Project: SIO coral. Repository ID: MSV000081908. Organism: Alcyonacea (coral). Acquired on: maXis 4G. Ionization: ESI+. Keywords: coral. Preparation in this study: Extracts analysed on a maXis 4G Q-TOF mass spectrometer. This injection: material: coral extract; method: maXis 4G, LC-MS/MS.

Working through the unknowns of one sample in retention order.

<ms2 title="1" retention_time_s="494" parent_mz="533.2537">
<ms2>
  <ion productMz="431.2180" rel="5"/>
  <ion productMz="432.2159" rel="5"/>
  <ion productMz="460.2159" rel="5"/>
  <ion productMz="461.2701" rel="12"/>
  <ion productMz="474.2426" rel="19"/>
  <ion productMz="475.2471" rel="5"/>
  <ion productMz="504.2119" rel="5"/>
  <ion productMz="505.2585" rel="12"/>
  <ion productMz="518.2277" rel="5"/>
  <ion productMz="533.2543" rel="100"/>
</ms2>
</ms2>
Precursor loses CO to 505.2585. Best ion formula, uncertain: C33H33N4O3+. This scan alone may not settle the call.

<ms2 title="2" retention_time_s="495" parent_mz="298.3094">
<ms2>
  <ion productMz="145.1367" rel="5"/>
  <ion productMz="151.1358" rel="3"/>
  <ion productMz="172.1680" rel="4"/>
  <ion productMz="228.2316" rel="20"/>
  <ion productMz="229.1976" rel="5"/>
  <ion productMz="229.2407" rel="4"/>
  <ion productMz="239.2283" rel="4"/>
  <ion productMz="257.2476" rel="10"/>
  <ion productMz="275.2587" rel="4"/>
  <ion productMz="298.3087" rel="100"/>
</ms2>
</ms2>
[M+H]+ of C19H39NO; probably amylamine-C14:0, CCCCCCCCCCCCCC(=O)NCCCCC or a near isomer.

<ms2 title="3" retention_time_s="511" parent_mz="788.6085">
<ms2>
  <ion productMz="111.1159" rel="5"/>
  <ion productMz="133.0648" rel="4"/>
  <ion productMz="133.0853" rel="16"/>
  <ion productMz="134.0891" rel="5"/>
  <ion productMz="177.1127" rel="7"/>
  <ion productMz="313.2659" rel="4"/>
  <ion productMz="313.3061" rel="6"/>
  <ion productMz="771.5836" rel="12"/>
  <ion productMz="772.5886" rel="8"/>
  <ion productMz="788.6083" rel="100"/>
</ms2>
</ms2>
Precursor loses NH3 to 771.5836. Best ion formula, uncertain: C40H86NO13+.

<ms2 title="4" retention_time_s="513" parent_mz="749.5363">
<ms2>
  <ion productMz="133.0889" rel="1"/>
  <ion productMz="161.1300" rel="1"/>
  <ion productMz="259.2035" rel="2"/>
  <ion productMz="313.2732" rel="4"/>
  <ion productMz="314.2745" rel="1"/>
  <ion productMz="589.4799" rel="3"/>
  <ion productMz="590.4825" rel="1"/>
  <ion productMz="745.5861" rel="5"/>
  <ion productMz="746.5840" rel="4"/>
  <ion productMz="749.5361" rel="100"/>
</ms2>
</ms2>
The ion is C38H78NaO12+. Another ion of the same compound would help confirm this.

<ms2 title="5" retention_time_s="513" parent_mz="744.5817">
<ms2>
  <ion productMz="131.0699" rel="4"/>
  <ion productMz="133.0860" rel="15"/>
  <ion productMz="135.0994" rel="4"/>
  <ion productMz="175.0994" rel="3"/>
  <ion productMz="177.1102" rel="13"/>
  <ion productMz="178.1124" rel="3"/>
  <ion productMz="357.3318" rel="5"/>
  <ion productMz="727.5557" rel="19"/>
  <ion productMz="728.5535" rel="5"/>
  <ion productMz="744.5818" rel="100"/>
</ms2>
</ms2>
Precursor loses NH3 to 727.5557. Fragments: 727.5557 C38H79O12+, 133.0860 C6H13O3+, 131.0699 C6H11O3+. Tentatively CCCCCCCCCCCCCCCCOCCOCCOCCOCCOCCOCCOCCOCCOCCOCCOCCO or a related isomer (C38H78O12, [M+NH4]+). (p = 0.51).
Possible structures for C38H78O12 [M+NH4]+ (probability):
- CCCCCCCCCCCCCCCCOCCOCCOCCOCCOCCOCCOCCOCCOCCOCCOCCO: 0.43
- not listed: 0.57

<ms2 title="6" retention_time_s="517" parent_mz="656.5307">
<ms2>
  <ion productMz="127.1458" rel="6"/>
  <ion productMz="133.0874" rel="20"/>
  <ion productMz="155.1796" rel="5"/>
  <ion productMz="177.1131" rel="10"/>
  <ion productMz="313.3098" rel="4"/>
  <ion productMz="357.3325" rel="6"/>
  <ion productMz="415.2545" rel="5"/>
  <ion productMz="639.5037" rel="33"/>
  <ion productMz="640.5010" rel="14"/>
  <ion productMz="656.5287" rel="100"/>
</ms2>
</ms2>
Precursor loses NH3 to 639.5037. Best ion formula, uncertain: C34H74NO10+. This scan alone may not settle the call. (p = 0.82)

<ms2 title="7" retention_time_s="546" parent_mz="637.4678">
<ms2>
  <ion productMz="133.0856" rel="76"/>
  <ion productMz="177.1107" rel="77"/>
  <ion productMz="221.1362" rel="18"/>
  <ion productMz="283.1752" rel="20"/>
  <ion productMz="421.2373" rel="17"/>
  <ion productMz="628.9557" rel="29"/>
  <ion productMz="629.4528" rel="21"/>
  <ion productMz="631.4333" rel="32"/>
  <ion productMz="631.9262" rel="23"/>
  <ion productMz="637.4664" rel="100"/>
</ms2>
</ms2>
Fragments with one fitting formula: 133.0856 C6H13O3+.

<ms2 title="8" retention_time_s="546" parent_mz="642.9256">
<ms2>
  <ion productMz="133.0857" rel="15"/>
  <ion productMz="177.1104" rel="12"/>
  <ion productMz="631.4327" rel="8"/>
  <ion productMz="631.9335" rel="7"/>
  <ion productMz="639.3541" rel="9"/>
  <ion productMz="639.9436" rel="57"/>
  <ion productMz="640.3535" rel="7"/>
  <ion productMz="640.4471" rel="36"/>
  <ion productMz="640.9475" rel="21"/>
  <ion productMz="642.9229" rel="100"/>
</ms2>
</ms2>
Fragments with one fitting formula: 133.0857 C6H13O3+.

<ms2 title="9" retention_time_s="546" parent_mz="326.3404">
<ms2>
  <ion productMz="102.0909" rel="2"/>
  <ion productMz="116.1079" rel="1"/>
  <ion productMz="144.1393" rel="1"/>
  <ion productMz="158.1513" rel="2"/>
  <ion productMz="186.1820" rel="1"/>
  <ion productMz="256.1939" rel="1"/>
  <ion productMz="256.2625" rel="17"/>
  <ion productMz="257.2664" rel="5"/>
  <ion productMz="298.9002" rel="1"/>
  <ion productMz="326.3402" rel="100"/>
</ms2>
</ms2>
[M+H]+ of C21H43NO; probably amylamine-C16:0, CCCCCCCCCCCCCCCC(=O)NCCCCC or a near isomer. This scan alone may not settle the call. (p = 0.75).
Possible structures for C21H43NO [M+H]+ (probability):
- amylamine-C16:0, CCCCCCCCCCCCCCCC(=O)NCCCCC: 0.25
- N-dodecylnonanamide, CCCCCCCCCCCCNC(=O)CCCCCCCC: 0.05
- N-(3-methylbutyl)hexadecanamide, CCCCCCCCCCCCCCCC(=O)NCCC(C)C: 0.03
- not listed: 0.67

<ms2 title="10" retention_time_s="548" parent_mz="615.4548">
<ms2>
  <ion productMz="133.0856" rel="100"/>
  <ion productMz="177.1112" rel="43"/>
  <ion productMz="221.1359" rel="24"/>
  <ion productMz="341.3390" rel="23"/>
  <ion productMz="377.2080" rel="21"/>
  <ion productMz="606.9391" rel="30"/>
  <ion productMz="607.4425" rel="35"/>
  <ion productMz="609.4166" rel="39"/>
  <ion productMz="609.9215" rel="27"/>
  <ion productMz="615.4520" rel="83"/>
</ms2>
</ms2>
Fragments with one fitting formula: 133.0856 C6H13O3+.

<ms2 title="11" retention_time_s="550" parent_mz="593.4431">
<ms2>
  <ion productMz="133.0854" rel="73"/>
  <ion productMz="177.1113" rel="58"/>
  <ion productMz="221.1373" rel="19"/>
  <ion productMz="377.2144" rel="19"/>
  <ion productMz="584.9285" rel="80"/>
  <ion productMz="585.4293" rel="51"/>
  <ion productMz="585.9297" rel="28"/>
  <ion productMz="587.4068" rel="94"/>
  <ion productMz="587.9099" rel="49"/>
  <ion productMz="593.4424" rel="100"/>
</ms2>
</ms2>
Best ion formula, uncertain: C35H61O7+. This scan alone may not settle the call. Much of the strong signal is not assigned to this ion.

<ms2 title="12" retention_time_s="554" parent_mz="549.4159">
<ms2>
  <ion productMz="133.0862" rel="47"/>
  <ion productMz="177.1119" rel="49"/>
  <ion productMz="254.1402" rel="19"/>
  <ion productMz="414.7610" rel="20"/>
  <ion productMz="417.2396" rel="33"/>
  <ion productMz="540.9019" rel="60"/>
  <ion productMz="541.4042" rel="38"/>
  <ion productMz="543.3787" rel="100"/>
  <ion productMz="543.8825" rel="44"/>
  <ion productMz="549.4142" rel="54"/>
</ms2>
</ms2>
Fragments with one fitting formula: 133.0862 C6H13O3+.

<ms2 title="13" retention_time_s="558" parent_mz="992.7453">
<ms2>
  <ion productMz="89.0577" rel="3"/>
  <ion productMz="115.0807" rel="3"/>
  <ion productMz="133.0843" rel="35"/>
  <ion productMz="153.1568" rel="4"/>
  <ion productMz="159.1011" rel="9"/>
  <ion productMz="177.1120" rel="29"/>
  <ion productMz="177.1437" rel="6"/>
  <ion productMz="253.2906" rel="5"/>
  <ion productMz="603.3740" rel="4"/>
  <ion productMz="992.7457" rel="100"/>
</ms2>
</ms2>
The ion is C50H106NO17+. This scan alone may not settle the call.

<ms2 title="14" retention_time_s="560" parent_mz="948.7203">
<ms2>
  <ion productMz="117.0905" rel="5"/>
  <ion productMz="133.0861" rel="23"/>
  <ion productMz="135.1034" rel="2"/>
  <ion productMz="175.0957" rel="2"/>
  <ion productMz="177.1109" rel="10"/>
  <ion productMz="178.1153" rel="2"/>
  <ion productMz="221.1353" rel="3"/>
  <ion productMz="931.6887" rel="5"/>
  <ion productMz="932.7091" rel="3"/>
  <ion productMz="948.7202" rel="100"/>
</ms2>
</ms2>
Best ion formula, uncertain: C48H102NO16+. (p = 0.67).
Possible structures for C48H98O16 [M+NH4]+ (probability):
- CCCCCCCCCCCCCCCCCCOCCOCCOCCOCCOCCOCCOCCOCCOCCOCCOCCOCCOCCOCCOCCO: 0.25
- not listed: 0.75

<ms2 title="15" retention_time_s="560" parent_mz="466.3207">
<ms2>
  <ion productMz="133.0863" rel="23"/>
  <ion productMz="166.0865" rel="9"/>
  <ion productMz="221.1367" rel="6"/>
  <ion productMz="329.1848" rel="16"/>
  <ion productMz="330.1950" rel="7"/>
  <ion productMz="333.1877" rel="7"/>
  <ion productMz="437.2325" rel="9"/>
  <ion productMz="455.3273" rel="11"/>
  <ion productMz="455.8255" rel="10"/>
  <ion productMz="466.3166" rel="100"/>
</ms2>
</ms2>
Fragments with one fitting formula: 166.0865 C9H12NO2+, 133.0863 C6H13O3+.

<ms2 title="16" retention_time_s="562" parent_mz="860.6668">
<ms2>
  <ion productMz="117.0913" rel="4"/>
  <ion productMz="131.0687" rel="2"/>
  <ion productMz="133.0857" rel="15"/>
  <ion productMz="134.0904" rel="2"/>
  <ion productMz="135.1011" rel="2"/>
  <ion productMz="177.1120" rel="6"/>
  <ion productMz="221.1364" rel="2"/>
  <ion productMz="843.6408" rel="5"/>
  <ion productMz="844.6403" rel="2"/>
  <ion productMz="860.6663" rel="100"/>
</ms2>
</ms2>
Precursor loses NH3 to 843.6408. Fragment formulas: 843.6408 C44H91O14+, 177.1120 C8H17O4+, 133.0857 C6H13O3+, 117.0913 C6H13O2+. Ion C44H94NO14+, likely [M+NH4]+ of C44H90O14; structure open. (p = 0.72).
Possible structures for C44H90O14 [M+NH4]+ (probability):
- CCCCCCCCCCCCCCCCCCOCCOCCOCCOCCOCCOCCOCCOCCOCCOCCOCCOCCOCCO: 0.33
- not listed: 0.67

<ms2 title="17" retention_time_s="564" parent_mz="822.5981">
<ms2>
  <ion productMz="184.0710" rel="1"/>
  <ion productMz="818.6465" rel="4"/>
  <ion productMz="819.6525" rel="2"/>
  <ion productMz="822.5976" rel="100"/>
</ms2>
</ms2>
Best ion formula, uncertain: C47H85NO8P+.

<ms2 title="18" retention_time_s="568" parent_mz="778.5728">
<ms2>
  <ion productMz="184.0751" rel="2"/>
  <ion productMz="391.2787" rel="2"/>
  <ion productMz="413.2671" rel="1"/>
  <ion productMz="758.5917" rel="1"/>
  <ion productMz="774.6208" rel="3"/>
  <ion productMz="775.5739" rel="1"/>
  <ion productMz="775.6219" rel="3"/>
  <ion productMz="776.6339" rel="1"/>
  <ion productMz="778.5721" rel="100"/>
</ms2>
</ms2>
Best ion formula, uncertain: C45H81NO7P+.

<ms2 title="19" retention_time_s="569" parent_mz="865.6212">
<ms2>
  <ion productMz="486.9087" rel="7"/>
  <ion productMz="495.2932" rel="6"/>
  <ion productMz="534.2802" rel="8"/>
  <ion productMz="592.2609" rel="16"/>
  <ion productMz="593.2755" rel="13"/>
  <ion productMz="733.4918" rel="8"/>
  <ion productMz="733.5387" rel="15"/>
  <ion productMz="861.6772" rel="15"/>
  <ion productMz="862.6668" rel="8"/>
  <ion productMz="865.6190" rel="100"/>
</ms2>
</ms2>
Best ion formula, uncertain: C44H90NaO14+. Another ion of the same compound would help confirm this.

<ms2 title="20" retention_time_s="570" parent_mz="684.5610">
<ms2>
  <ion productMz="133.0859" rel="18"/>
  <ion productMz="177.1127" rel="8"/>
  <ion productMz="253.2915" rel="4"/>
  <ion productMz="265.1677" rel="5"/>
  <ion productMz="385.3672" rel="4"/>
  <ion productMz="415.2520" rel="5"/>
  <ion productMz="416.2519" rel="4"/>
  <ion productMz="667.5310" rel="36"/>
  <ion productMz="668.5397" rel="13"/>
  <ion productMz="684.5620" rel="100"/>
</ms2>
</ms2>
Precursor loses NH3 to 667.5310. Best ion formula, uncertain: C36H78NO10+. This spectrum alone may not be enough to confirm it. (p = 0.56).
Possible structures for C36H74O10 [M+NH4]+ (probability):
- CCCCCCCCCCCCCCCCCCOCCOCCOCCOCCOCCOCCOCCOCCOCCO: 0.22
- not listed: 0.78

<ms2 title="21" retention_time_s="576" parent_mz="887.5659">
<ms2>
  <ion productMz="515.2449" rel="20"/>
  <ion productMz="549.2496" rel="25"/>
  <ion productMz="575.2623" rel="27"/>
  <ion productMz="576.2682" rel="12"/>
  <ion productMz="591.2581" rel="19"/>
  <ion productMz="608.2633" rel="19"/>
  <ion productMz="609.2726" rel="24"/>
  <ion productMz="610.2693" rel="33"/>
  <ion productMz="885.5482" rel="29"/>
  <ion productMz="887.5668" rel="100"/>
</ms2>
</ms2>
Best ion formula, uncertain: C55H75N4O6+. This scan alone may not settle the call. (p = 0.73).
Possible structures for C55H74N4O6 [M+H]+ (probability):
- Bacteriochlorophyll B, CC=C1c2cc3[nH]c4c(c3C)C(=O)C(C(=O)OC)c4c3nc(cc4[nH]c(cc(n2)C1C)c(C(C)=O)c4C)C(C)C3CCC(=O)OCC=C(C)CCCC(C)CCCC(C)CCCC(C)C: 0.09
- CC=C1c2cc3[nH]c4c(c3C)C(=O)C(C(=O)OC)=c4c3nc(cc4[nH]c(cc(n2)C1C)c(=C(C)O)c4C)C(C)C3CCC(=O)OCC=C(C)CCCC(C)CCCC(C)CCCC(C)C: 0.03
- CCC1=C(C)c2cc3[nH]c(cc4nc(c5c6[nH]c(cc1n2)c(C)c6C(=O)C5C(=O)OC)C(CCC(=O)OCC=C(C)CCCC(C)CCCC(C)CCCC(C)C)C4C)c(C)c3C(C)=O: 0.03
- C=Cc1c2[nH]c(c1C)C=C1NC(=C3c4[nH]c(c(C)c4C(=O)C3C(=O)OC)C=c3[nH]c(c(C=O)c3CC)=C2)C(CCC(=O)OCC=C(C)CCCC(C)CCCC(C)CCCC(C)C)C1C: 0.03
- not listed: 0.82

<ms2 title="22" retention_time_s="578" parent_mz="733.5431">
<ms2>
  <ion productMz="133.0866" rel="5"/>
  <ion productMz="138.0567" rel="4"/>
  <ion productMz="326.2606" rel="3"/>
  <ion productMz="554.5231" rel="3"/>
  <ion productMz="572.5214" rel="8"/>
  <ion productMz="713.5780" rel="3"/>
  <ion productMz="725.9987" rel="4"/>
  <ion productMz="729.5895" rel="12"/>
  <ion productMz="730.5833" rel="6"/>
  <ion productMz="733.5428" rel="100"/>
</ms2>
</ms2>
Best ion formula, uncertain: C38H78NaO11+. Another ion of the same compound would help confirm this.

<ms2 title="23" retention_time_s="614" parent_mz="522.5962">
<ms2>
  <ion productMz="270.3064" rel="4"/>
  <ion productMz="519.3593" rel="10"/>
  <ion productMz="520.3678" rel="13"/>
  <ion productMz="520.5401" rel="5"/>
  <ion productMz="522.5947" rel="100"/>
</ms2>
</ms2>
The ion is C36H76N+.

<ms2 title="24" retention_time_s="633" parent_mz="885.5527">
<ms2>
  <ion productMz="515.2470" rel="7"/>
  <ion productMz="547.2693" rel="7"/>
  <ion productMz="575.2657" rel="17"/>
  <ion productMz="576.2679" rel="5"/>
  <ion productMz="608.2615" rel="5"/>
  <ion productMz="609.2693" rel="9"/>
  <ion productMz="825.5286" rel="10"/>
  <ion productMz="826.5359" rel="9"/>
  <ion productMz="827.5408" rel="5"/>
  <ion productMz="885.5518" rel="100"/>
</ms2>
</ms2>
Precursor loses C2H4O2 to 825.5286. Fragment formulas: 825.5286 C53H69N4O4+, 609.2693 C35H37N4O6+, 575.2657 C35H35N4O4+, 547.2693 C34H35N4O3+. Best ion formula, uncertain: C55H73N4O6+. Likely class: Tetrapyrroles and derivatives. (p = 0.75).
Possible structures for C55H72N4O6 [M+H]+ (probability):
- CCC1c2cc3[nH]c4c(c3C)C(=O)C(C(=O)OC)=c4c3nc(cc4[nH]c(cc(n2)C1C)c(=C(C)O)c4C)C(C)C3CCC(=O)OCC=C(C)CCCC(C)CCC=C(C)CCC=C(C)C: 0.06
- CC=C1c2cc3[nH]c4c(c5nc(cc6[nH]c(cc(n2)C1C)c(C(C)=O)c6C)C(C)C5CCC(=O)OCC=C(C)CCCC(C)CCCC(C)CCC=C(C)C)C(C(=O)OC)=C(O)c4c3C: 0.04
- CC=C1c2cc3[nH]c4c(c3C)C(=O)C(C(=O)OC)=c4c3nc(cc4[nH]c(cc(n2)C1C)c(=C(C)O)c4C)C(C)C3CCC(=O)OCC=C(C)CCCC(C)CCCC(C)CCC=C(C)C: 0.04
- not listed: 0.86

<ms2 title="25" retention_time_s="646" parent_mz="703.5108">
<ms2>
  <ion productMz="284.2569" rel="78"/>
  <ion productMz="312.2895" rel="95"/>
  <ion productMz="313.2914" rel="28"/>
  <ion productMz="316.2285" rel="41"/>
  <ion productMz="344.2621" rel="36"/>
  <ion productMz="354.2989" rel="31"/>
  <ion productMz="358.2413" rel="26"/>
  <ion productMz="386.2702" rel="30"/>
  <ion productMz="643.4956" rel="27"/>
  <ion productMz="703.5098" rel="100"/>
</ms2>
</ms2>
No annotation.

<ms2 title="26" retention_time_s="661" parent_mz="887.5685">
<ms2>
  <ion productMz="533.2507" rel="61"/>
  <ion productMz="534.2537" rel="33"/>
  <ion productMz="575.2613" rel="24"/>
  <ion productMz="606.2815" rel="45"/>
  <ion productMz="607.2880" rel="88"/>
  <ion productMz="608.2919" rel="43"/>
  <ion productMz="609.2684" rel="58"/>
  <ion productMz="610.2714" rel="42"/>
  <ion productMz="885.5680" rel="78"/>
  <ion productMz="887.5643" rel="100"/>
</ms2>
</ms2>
Peaks explained: 609.2684 C35H37N4O6+, 607.2880 C36H39N4O5+, 606.2815 C38H40NO6+, 575.2613 C35H35N4O4+. Best ion formula, uncertain: C55H75N4O6+. (p = 0.64)

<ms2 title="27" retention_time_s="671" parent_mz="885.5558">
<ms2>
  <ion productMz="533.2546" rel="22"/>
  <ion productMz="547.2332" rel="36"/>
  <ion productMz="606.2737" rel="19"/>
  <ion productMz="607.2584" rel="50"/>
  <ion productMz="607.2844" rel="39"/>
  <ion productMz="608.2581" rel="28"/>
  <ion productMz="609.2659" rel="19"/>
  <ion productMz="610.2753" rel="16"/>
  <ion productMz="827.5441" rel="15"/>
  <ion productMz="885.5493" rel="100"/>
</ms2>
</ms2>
Ion C55H73N4O6+, likely [M+H]+ of C55H72N4O6; structure open. This scan alone may not settle the call. (p = 0.79).
Possible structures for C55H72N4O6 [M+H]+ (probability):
- C=CC1=C(C)C2=NC1=CC1=NC(=C(CC)C1=CO)C=c1[nH]c3c(c1C)C(=O)C(C(=O)OC)C=3C1=NC(=C2)C(C)C1CCC(=O)OCC=C(C)CCCC(C)CCCC(C)CCCC(C)C: 0.30
- C=CC1=C(C)C2=NC1=CC1=NC(=CC3=NC4=C(C5=NC(=C2)C(C)C5CCC(=O)OCC=C(C)CCCC(C)CCCC(C)CCCC(C)C)C(O)(C(=O)OC)C(=O)C4=C3C)C(CC)=C1C: 0.05
- C=CC1=C2C=C3N=C(C=c4[nH]c5c(c4C)C(=O)C(C(=O)OC)C=5C4=NC(=CC(=N2)C1=CO)C(C)C4CCC(=O)OCC=C(C)CCCC(C)CCCC(C)CCCC(C)C)C(CC)=C3C: 0.03
- not listed: 0.62

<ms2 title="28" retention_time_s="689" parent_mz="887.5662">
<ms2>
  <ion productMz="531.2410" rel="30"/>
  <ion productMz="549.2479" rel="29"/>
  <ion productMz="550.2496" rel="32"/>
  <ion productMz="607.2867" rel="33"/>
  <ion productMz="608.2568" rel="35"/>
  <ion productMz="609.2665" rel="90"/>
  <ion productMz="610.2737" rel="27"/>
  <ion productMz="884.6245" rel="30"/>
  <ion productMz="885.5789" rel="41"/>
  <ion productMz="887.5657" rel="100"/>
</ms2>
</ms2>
Fragment formulas: 609.2665 C35H37N4O6+, 607.2867 C36H39N4O5+. Ion C55H75N4O6+, likely [M+H]+ of C55H74N4O6; structure open. Likely class: Tetrapyrroles and derivatives. (p = 0.72).
Possible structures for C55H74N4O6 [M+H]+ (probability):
- Bacteriochlorophyll B, CC=C1c2cc3[nH]c4c(c3C)C(=O)C(C(=O)OC)c4c3nc(cc4[nH]c(cc(n2)C1C)c(C(C)=O)c4C)C(C)C3CCC(=O)OCC=C(C)CCCC(C)CCCC(C)CCCC(C)C: 0.20
- C=Cc1c2[nH]c(c1C)C=C1NC(=C3c4[nH]c(c(C)c4C(=O)C3C(=O)OC)C=c3[nH]c(c(C=O)c3CC)=C2)C(CCC(=O)OCC=C(C)CCCC(C)CCCC(C)CCCC(C)C)C1C: 0.06
- not listed: 0.74
